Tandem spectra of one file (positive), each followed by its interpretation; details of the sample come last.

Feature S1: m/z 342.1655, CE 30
strong (>30%): 70.066 [C4H8N+] 146.027 171.076 [C7H11N2O3+] 219.112 [C12H15N2O2+] 261.123 [C14H17N2O3+ (CH7NO3 lost)] 263.105 265.118 [C13H17N2O4+ (C2H7NO2 lost)] 307.128 [C15H19N2O5+ (H2O + NH3 lost)]
medium (5-30%): 72.081 [C4H10N+] 84.081 [C5H10N+] 86.097 [C5H12N+] 110.071 [C5H8N3+] 115.087 [C5H11N2O+] 116.071 [C5H10NO2+] 129.102 [C6H13N2O+] 132.066 [C5H10NO3+] 154.043 156.077 [C6H10N3O2+] 181.097 [C9H13N2O2+] 192.032 202.086 [C12H12NO2+] 220.116 227.102 [C10H15N2O4+] 244.096 [C14H14NO3+ (CH10N2O3 lost)] 266.121 269.113 [C12H17N2O5+ (C3H7NO lost)] 297.087 297.107 [C13H17N2O6+ (C2H7N lost)]
Interpretation: Tentative composition C15H24N3O6+. The call may need more than this one scan. Confidence 0.71. Elutes at 8.7 min.

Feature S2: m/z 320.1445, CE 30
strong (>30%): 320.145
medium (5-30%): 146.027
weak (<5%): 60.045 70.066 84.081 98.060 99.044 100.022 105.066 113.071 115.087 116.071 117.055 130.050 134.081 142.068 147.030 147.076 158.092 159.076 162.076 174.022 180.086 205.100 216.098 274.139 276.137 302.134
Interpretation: Losses from the precursor: H2O to 302.134, CH2O2 to 274.139, C6H10O5 to 158.092. Low-mass fragments fit 159.076 C6H11N2O3+, 158.092 C6H12N3O2+, 147.076 C5H11N2O3+, 134.081 C5H12NO3+, 130.050 C5H8NO3+, 117.055 C5H9O3+, 116.071 C5H10NO2+, 115.087 C5H11N2O+, 113.071 C5H9N2O+, 105.066 C3H9N2O2+, 99.044 C5H7O2+, 98.060 C5H8NO+, 84.081 C5H10N+, 70.066 C4H8N+, 60.045 C2H6NO+. Elutes at 8.7 min.

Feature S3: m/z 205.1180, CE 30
strong (>30%): 128.071 [C6H10NO2+ (C2H7NO2 lost)] 130.050 [C5H8NO3+ (C3H9NO lost)] 141.102 [C7H13N2O+ (CH2O2 + H2O lost)] 142.086 [C7H12NO2+ (CH5NO2 lost)] 160.043 187.107 [C8H15N2O3+ (H2O lost)]
medium (5-30%): 57.034 [C3H5O+] 82.066 [C5H8N+] 84.045 [C4H6NO+] 100.022 102.055 [C4H8NO2+] 123.092 [C7H11N2+ (CH6O4 lost)] 130.086 [C6H12NO2+ (C2H5NO2 lost)] 142.105 145.097 [C6H13N2O2+ (C2H4O2 lost)] 148.060 [C5H10NO4+ (C3H7N lost)] 158.081 [C7H12NO3+ (CH5NO lost)] 161.046 170.081 [C8H12NO3+ (H2O + NH3 lost)] 188.111
weak (<5%): 74.024 [C2H4NO2+] 100.076 [C5H10NO+] 116.071 [C5H10NO2+ (C3H7NO2 lost)] 131.053
Interpretation: Likely formula C8H16N2O4 ([M+H]+, ion C8H17N2O4+). Likely class: Carboxylic acids and derivatives. Confidence 0.90. Elutes at 8.7 min.
Chance of each structure for C8H16N2O4 [M+H]+: 10% CC(CO)NC(CCC(N)=O)C(=O)O | 8% NCCCNC(CCC(=O)O)C(=O)O | 82% none of these

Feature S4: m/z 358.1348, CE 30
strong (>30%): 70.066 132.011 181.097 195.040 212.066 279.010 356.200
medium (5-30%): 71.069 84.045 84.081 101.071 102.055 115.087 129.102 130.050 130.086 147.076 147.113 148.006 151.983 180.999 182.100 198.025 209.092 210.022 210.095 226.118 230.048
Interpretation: Low-mass fragments fit 147.113 C6H15N2O2+, 147.076 C5H11N2O3+, 130.050 C5H8NO3+, 115.087 C5H11N2O+, 102.055 C4H8NO2+, 101.071 C4H9N2O+, 84.081 C5H10N+, 84.045 C4H6NO+, 70.066 C4H8N+. The spectrum may be mixed. Elutes at 8.7 min.

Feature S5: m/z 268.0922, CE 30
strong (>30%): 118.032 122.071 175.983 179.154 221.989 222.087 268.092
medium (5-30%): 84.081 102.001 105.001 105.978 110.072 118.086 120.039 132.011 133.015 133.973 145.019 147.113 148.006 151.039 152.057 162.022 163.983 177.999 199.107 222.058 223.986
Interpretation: Losses from the precursor: CH2O2 to 222.087. Low-mass fragments fit 122.071 C6H8N3+, 118.086 C5H12NO2+, 84.081 C5H10N+. The spectrum may be mixed. Elutes at 8.7 min.

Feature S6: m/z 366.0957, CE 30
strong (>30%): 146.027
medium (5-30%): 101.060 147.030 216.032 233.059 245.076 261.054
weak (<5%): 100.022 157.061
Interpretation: Ranked ion formulas (unconfirmed): C12H20N3O8S+ (95% of fragment height). Elutes at 8.8 min.

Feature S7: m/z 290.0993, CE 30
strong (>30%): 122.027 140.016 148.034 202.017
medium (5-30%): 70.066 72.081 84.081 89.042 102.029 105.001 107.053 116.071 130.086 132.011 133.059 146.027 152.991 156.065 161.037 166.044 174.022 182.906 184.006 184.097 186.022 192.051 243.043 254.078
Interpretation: Low-mass fragments fit 116.071 C5H10NO2+, 84.081 C5H10N+, 72.081 C4H10N+, 70.066 C4H8N+. Elutes at 8.8 min.

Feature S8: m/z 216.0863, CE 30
strong (>30%): 85.065 [C5H9O+] 130.050 [C5H8NO3+ (C4H6O2 lost)] 141.000 198.076 [C9H12NO4+ (H2O lost)] 214.091
medium (5-30%): 57.070 [C4H9+] 70.065 [C4H8N+] 72.081 [C4H10N+] 84.044 [C4H6NO+] 84.081 [C5H10N+] 85.084 95.049 [C6H7O+] 100.021 100.076 [C5H10NO+] 101.024 [C4H5O3+] 113.035 116.071 [C5H10NO2+] 142.004 152.071 [C8H10NO2+ (CH2O2 + H2O lost)] 158.027 168.102 170.081 [C8H12NO3+ (CH2O2 lost)] 171.076 198.022 199.079 214.071 214.107 216.086 [C9H14NO5+ precursor]
Interpretation: [M+H]+ of C9H13NO5; best candidate, uncertain: Succinyl-L-proline, O=C(O)CCC(=O)N1CCCC1C(=O)O. Confidence 0.62. Elutes at 8.8 min.
Chance of each structure for C9H13NO5 [M+H]+: 62% Succinyl-L-proline, O=C(O)CCC(=O)N1CCCC1C(=O)O | 38% none of these

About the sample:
Sample origin: Mus musculus gut microbiota
MS platform: Thermo Q Exactive Orbitrap
This injection: time: 24 h; method: HILIC positive mode; dose: 4 g/L; material: culture medium of fecal microbiota; treatment: 13C-cellulose; matrix: Media
Title: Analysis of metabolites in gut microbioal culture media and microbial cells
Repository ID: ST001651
